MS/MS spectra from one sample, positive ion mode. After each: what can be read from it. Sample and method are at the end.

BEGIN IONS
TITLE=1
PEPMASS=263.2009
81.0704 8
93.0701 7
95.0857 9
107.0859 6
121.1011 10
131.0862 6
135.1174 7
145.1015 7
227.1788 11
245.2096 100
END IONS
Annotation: Composition C17H27O2+; not identified further. RT 3.2 min.

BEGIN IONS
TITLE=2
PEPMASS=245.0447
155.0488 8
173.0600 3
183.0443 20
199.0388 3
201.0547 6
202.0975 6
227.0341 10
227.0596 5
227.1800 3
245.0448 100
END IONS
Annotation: Tentatively Urolithin C, O=c1oc2cc(O)ccc2c2cc(O)c(O)cc12 (C13H8O5, [M+H]+). Confidence 0.50. RT 3.3 min.
Annotated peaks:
  155.0488 C11H7O+ (loss of C2H2O4)
  173.0600 C11H9O2+ (loss of C2O3)
  183.0443 C12H7O2+ (loss of CH2O3)
  199.0388 C12H7O3+ (loss of CH2O2)
  201.0547 C12H9O3+ (loss of CO2)
  227.0341 C13H7O4+ (loss of H2O)
  245.0448 C13H9O5+ (precursor)
Ranked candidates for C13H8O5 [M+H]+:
  0.50 Urolithin C, O=c1oc2cc(O)ccc2c2cc(O)c(O)cc12
  0.07 4,9,10-trihydroxybenzo[c]chromen-6-one, O=c1oc2c(O)cccc2c2c(O)c(O)ccc12
  0.43 not listed

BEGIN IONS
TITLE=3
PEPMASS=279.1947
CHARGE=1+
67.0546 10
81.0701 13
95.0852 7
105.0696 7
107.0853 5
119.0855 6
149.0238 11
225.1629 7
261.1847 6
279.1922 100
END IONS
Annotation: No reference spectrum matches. Formula: undetermined. Mass differences fit H2O to 261.1847, 3 H2O to 225.1629. Low-mass fragments fit 119.0855 C9H11+, 107.0853 C8H11+, 105.0696 C8H9+, 95.0852 C7H11+, 81.0701 C6H9+, 67.0546 C5H7+. RT 3.4 min.

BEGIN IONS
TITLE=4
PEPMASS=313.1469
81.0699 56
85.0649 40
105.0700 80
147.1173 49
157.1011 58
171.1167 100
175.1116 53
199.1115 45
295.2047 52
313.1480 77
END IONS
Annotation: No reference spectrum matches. Tentative formulas, best first: C19H22ClN2+ (score 0.24, explains 70%). Low-mass fragments fit 171.1167 C13H15+, 157.1011 C12H13+, 147.1173 C11H15+, 105.0700 C8H9+, 85.0649 C5H9O+, 81.0699 C6H9+. RT 3.6 min.

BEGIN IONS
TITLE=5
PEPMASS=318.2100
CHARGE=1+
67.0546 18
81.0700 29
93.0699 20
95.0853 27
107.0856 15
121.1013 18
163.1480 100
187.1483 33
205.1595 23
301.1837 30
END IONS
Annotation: Likely formula C16H28O3S ([M+NH4]+, ion C16H32NO3S+). Confidence 0.82. RT 3.8 min.
Annotated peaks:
  67.0546 C5H7+
  81.0700 C6H9+
  93.0699 C7H9+
  95.0853 C7H11+
  107.0856 C8H11+
  163.1480 C12H19+ (loss of C4H13NO3S)
  187.1483 C14H19+ (loss of C2H13NO3S)
  205.1595 C14H21O+ (loss of C2H11NO2S)
  301.1837 C16H29O3S+ (loss of NH3)

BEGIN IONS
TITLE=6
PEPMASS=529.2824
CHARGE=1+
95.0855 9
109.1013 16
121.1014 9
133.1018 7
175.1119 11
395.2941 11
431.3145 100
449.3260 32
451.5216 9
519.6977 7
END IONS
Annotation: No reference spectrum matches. Formula: undetermined. Mass differences fit SO3 to 449.3260. Low-mass fragments fit 133.1018 C10H13+, 109.1013 C8H13+, 95.0855 C7H11+. RT 4.0 min.

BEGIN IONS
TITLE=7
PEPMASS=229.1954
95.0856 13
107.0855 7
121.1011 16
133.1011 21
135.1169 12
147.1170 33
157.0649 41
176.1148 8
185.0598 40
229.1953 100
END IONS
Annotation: Composition C17H25+; not identified further. A better scan would help confirm this. Confidence 0.96. RT 4.0 min.
Annotated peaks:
  95.0856 C7H11+ (loss of C10H14)
  107.0855 C8H11+ (loss of C9H14)
  133.1011 C10H13+ (loss of C7H12)
  135.1169 C10H15+ (loss of C7H10)
  147.1170 C11H15+ (loss of C6H10)
  229.1953 C17H25+ (precursor)

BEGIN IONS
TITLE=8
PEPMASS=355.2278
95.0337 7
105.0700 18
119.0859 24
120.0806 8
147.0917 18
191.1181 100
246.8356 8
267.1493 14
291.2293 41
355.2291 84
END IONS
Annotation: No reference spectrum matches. Formula: undetermined. Low-mass fragments fit 147.0917 C9H11N2+, 120.0806 C8H10N+, 119.0859 C9H11+, 105.0700 C8H9+. RT 4.1 min.

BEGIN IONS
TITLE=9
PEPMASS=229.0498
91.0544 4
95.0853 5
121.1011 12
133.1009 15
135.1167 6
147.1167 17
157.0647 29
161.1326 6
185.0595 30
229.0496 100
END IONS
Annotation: Tentatively Urolithin, O=c1oc2cc(O)ccc2c2ccc(O)cc12 (C13H8O4, [M+H]+). RT 4.1 min.

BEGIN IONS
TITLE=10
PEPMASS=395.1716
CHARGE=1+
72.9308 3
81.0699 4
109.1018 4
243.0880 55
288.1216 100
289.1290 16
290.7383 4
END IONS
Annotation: Tentative composition C21H23N4O4+. Confidence 0.53. RT 4.2 min.
Annotated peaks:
  243.0880 C12H11N4O2+ (loss of C9H12O2)
  288.1216 C14H16N4O3+•
  289.1290 C14H17N4O3+ (loss of C7H6O)

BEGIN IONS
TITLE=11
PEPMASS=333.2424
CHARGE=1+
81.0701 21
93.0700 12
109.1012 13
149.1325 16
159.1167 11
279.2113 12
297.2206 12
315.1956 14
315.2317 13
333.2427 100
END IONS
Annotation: Likely formula C21H32O3 ([M+H]+, ion C21H33O3+). Confidence 0.84. RT 4.2 min.
Annotated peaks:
  81.0701 C6H9+
  93.0700 C7H9+
  109.1012 C8H13+
  149.1325 C11H17+ (loss of C10H16O3)
  159.1167 C12H15+ (loss of C9H18O3)
  279.2113 C21H27+ (loss of 3 H2O)
  297.2206 C21H29O+ (loss of 2 H2O)
  315.2317 C21H31O2+ (loss of H2O)
  333.2427 C21H33O3+ (precursor)
Ranked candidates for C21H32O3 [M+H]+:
  0.45 Alfaxalone, CC(=O)C1CCC2C3CCC4CC(O)CCC4(C)C3C(=O)CC12C
  0.18 CC(=O)C1=CCC2C3CCC4CC(O)C(O)CC4(C)C3CCC12C
  0.13 CC(=O)C1=CCC2C3CC(O)C4CC(O)CCC4(C)C3CCC12C
  0.04 C#CC1(O)CCC2C3CCC4CC(O)C(O)CC4(C)C3CCC21C
  0.04 CC=C1C(=O)CC2C3CCC4C(O)C(O)CCC4(C)C3CCC12C
  0.16 not listed

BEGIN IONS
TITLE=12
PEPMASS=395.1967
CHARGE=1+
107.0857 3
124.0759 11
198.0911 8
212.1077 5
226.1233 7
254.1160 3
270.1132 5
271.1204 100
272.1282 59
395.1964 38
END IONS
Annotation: Likely formula C23H26N2O4 ([M+H]+, ion C23H27N2O4+). A better scan would help confirm this. Confidence 0.88. RT 4.3 min.
Annotated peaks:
  124.0759 C7H10NO+
  198.0911 C13H12NO+ (loss of C10H15NO3)
  212.1077 C14H14NO+ (loss of C9H13NO3)
  226.1233 C15H16NO+ (loss of C8H11NO3)
  270.1132 C16H16NO3+ (loss of C7H11NO)
  271.1204 C16H17NO3+•
  272.1282 C16H18NO3+ (loss of C7H9NO)
  395.1964 C23H27N2O4+ (precursor)
Ranked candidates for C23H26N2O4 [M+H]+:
  0.08 COc1cc(C=CC(=O)N(CCCCN)C(=O)C=Cc2ccccc2)ccc1O (in silico)
  0.04 COc1cc(C=CC(O)=NCCCCNC(=O)C=Cc2ccccc2)ccc1O (in silico)
  0.88 not listed

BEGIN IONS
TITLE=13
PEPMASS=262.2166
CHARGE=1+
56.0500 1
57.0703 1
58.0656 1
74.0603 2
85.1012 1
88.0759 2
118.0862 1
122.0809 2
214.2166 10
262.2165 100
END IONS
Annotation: Composition C17H28NO+; not identified further. RT 4.4 min.

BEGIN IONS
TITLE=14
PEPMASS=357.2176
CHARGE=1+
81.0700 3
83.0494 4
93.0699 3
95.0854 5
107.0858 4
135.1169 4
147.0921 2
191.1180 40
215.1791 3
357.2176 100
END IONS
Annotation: Tentative composition C21H29N2O3+. Confidence 0.56. RT 4.4 min.
Annotated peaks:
  81.0700 C6H9+
  83.0494 C5H7O+
  93.0699 C7H9+
  95.0854 C7H11+
  107.0858 C8H11+
  135.1169 C10H15+
  147.0921 C9H11N2+
  191.1180 C11H15N2O+ (loss of C10H14O2)
  215.1791 C16H23+ (loss of C5H6N2O3)
  357.2176 C21H29N2O3+ (precursor)

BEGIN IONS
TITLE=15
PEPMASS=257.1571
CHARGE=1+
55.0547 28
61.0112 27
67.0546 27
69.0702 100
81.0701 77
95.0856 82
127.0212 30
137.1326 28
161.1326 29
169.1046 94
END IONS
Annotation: Tentative composition C14H25O2S+. Confidence 0.72. RT 4.5 min.
Annotated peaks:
  55.0547 C4H7+
  61.0112 C2H5S+ (loss of C12H20O2)
  67.0546 C5H7+ (loss of C9H18O2S)
  69.0702 C5H9+ (loss of C9H16O2S)
  81.0701 C6H9+ (loss of C8H16O2S)
  95.0856 C7H11+ (loss of C7H14O2S)
  127.0212 C6H7OS+ (loss of C8H18O)
  137.1326 C10H17+ (loss of C4H8O2S)
  161.1326 C12H17+ (loss of C2H8O2S)
  169.1046 C10H17S+ (loss of C4H8O2)

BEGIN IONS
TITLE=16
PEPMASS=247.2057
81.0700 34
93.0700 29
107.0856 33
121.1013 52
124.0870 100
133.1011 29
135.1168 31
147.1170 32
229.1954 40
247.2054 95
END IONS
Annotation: Composition C17H27O+; not identified further. Confidence 1.00. RT 4.5 min.
Annotated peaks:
  81.0700 C6H9+ (loss of C11H18O)
  93.0700 C7H9+ (loss of C10H18O)
  107.0856 C8H11+ (loss of C9H16O)
  133.1011 C10H13+ (loss of C7H14O)
  135.1168 C10H15+ (loss of C7H12O)
  147.1170 C11H15+ (loss of C6H12O)
  229.1954 C17H25+ (loss of H2O)
  247.2054 C17H27O+ (precursor)

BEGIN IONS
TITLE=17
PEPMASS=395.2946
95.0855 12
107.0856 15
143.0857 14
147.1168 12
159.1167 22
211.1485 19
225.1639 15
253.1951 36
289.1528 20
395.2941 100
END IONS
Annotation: Tentative composition C27H39O2+. Confidence 0.60. RT 4.6 min.
Annotated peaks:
  95.0855 C7H11+
  107.0856 C8H11+
  143.0857 C11H11+
  147.1168 C11H15+
  159.1167 C12H15+
  211.1485 C16H19+ (loss of C11H20O2)
  225.1639 C17H21+ (loss of C10H18O2)
  253.1951 C19H25+ (loss of C8H14O2)
  395.2941 C27H39O2+ (precursor)

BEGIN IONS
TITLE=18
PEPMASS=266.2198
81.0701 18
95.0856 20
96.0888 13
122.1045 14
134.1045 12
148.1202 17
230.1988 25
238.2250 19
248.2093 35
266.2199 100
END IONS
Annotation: Composition C17H29O2+; not identified further. What was isolated is the M+1 isotope of that ion. RT 4.8 min.

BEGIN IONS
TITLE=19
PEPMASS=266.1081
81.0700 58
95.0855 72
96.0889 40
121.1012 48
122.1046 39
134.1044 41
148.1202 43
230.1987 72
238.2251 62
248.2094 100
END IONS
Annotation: Tentative composition C12H18NaO5+. What was isolated is the M+1 isotope of that ion. RT 4.8 min.

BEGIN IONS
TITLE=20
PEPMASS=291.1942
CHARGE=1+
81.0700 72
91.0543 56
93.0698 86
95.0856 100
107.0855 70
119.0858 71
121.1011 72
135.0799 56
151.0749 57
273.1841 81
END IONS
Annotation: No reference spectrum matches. Formula: undetermined. Mass differences fit H2O to 273.1841. Low-mass fragments fit 119.0858 C9H11+, 107.0855 C8H11+, 95.0856 C7H11+, 93.0698 C7H9+, 91.0543 C7H7+, 81.0700 C6H9+. Possible markers: 91.0543 (benzyl or tropylium). RT 4.9 min.

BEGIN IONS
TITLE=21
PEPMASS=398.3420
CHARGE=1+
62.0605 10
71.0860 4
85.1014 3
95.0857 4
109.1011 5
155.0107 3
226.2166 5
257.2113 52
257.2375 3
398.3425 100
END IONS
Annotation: Tentative composition C27H44NO+. Another ion of the same compound would help confirm this. RT 5.0 min.

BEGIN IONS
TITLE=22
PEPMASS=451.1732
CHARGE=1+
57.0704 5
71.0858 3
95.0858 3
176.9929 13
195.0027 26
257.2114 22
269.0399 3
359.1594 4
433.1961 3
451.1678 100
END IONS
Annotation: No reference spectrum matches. Formula: undetermined. Low-mass fragments fit 95.0858 C7H11+, 71.0858 C5H11+, 57.0704 C4H9+. RT 5.0 min.

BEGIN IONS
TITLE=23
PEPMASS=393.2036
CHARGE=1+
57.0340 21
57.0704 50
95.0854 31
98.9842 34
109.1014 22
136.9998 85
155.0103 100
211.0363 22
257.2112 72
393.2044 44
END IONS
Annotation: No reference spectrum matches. Tentative formulas, best first: C18H34O7P+ (score 0.42, explains 92%). Low-mass fragments fit 109.1014 C8H13+, 95.0854 C7H11+, 57.0704 C4H9+, 57.0340 C3H5O+. RT 5.1 min.

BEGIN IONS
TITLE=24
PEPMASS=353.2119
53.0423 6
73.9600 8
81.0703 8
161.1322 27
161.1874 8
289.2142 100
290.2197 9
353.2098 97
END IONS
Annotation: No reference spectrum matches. Formula: undetermined. Low-mass fragments fit 161.1322 C12H17+, 81.0703 C6H9+. RT 5.1 min.

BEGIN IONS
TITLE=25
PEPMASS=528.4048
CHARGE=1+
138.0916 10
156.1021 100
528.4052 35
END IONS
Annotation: Tentative composition C33H54NO4+. Confidence 0.77. RT 5.3 min.
Annotated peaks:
  138.0916 C8H12NO+
  156.1021 C8H14NO2+
  528.4052 C33H54NO4+ (precursor)
Ranked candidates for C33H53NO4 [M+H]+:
  0.22 CC(=O)N(CC1CC(C)C2C(O1)C(O)C1(C)C3CCC4C5C(CCC(O)C4(C)C)C53CCC21C)C1CCC1
  0.18 CC(=O)N(CC1CC(C)C2C(O1)C(O)C1(C)C3CCC4C(C)(C)C(O)CCC45CC35CCC21C)C1CCC1
  0.16 CC(=O)N(CC1CC1)CC1CC(C)C2C(O1)C(O)C1(C)C3CCC4C(C)(C)C(O)CCC45CC35CCC21C
  0.05 CC(C)C(OC(=O)N1CCC1)C1CC(C)C2C(CC3C4CCC5C(C)(C)C(O)CCC56CC46CCC32C)O1
  0.39 not listed

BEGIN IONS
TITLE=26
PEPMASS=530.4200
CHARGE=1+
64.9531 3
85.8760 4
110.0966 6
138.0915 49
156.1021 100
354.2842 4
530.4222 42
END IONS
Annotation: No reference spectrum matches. Tentative formulas, best first: C33H56NO4+ (score 0.72, explains 77%). Assuming C33H56NO4+: fragments: 156.1021 C8H14NO2+, 138.0915 C8H12NO+, 110.0966 C7H12N+. RT 5.3 min.

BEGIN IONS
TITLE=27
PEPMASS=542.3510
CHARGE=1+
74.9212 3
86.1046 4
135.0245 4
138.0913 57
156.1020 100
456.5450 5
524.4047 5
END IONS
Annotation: Composition C29H52NO6S+; not identified further. Class: Steroids and steroid derivatives. A better scan would help confirm this. Confidence 0.94. RT 5.4 min.
Annotated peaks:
  138.0913 C8H12NO+
  156.1020 C8H14NO2+
Ranked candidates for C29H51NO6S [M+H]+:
  0.15 3alpha,7alpha-dihydroxy-5beta-cholestan-26-oyl taurine, CC(CCCC(C)C1CCC2C3C(O)CC4CC(O)CCC4(C)C3CCC12C)C(=O)NCCS(=O)(=O)O
  0.03 CC(CCCCCC(=O)NCCS(=O)(=O)O)C1CCC2C3CCC4CC(O)CCC4(C)C3CC(O)C12C (in silico)
  0.82 not listed

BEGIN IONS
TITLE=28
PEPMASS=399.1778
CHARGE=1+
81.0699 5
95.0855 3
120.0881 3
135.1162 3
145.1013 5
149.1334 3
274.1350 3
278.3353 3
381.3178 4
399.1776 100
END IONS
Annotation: Tentative composition C21H28NaO6+. Confidence 0.72. RT 5.4 min.
Annotated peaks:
  81.0699 C6H9+
  95.0855 C7H11+
  135.1162 C10H15+
  145.1013 C11H13+
  149.1334 C11H17+
  274.1350 C20H18O+•
  399.1776 C21H28NaO6+ (precursor)

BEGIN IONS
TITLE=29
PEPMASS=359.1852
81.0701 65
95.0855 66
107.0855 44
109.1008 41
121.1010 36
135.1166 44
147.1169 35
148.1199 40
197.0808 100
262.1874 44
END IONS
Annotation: Tentative composition C21H27O5+. Confidence 0.88. RT 5.4 min.
Annotated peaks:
  81.0701 C6H9+
  95.0855 C7H11+
  107.0855 C8H11+
  109.1008 C8H13+
  135.1166 C10H15+
  147.1169 C11H15+
  197.0808 C10H13O4+ (loss of C11H14O)

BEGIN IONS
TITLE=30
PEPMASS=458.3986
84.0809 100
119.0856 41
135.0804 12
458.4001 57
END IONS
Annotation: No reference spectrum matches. Tentative formulas, best first: C30H52NO2+ (score 0.63, explains 93%). Top candidate: [M+H]+ of C30H51NO2. Assuming C30H52NO2+: assigned ions: 135.0804 C9H11O+, 119.0856 C9H11+, 84.0809 C5H10N+. RT 5.6 min.

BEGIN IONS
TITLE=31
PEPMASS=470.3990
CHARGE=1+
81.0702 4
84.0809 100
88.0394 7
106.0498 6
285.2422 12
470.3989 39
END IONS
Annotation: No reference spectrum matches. Tentative formulas, best first: C31H52NO2+ (score 0.61, explains 54%). Top candidate: [M+H]+ of C31H51NO2. Assuming C31H52NO2+: fragment formulas: 88.0394 C3H6NO2+, 84.0809 C5H10N+, 81.0702 C6H9+. RT 5.7 min.

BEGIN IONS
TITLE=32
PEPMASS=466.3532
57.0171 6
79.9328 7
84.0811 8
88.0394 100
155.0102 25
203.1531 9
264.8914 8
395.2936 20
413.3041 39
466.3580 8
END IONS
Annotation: Tentative composition C27H48NO5+. Confidence 0.72. RT 5.9 min.
Annotated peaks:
  84.0811 C5H10N+
  88.0394 C3H6NO2+
  395.2936 C27H39O2+ (loss of H9NO3)
  413.3041 C27H41O3+ (loss of 2 H2O + NH3)
  466.3580 C27H48NO5+ (precursor)
Ranked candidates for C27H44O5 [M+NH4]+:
  0.22 2-Deoxyecdysone, CC(C(O)CCC(C)(C)O)C1CCC2(O)C3=CC(=O)C4CC(O)CCC4(C)C3CCC12C
  0.12 C=CCC(CC(C)C1CCC2C3C(O)CC4CC(O)CCC4(C)C3CC(O)C12C)C(=O)O
  0.06 7beta,12alpha-Dihydroxy-3-oxo-5beta-cholestan-26-oic acid, CC(CCCC(C)C1CCC2C3C(O)CC4CC(=O)CCC4(C)C3CC(O)C12C)C(=O)O
  0.60 not listed

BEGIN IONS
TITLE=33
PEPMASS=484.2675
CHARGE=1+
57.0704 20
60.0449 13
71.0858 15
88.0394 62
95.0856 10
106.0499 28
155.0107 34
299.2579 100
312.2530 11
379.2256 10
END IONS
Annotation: A weak lead: LPS 15:0, C21H42NO9P, [M+H]+. Confidence 0.60. RT 6.0 min.
Annotated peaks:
  57.0704 C4H9+
  60.0449 C2H6NO+
  71.0858 C5H11+
  88.0394 C3H6NO2+
  95.0856 C7H11+
  106.0499 C3H8NO3+
  155.0107 C3H8O5P+
  299.2579 C18H35O3+ (loss of C3H8NO6P)
  312.2530 C18H34NO3+ (loss of C3H9O6P)
  379.2256 C18H36O6P+ (loss of C3H7NO3)

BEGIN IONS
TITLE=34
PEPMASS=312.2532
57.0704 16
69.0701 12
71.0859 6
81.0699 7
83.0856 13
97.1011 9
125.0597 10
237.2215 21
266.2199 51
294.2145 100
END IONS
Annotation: Tentative composition C18H34NO3+. Some main peaks are unassigned, so the spectrum may be mixed. RT 6.1 min.

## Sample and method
Source given for the study: environmental samples
Mass spectrometer: Q Exactive
Preparation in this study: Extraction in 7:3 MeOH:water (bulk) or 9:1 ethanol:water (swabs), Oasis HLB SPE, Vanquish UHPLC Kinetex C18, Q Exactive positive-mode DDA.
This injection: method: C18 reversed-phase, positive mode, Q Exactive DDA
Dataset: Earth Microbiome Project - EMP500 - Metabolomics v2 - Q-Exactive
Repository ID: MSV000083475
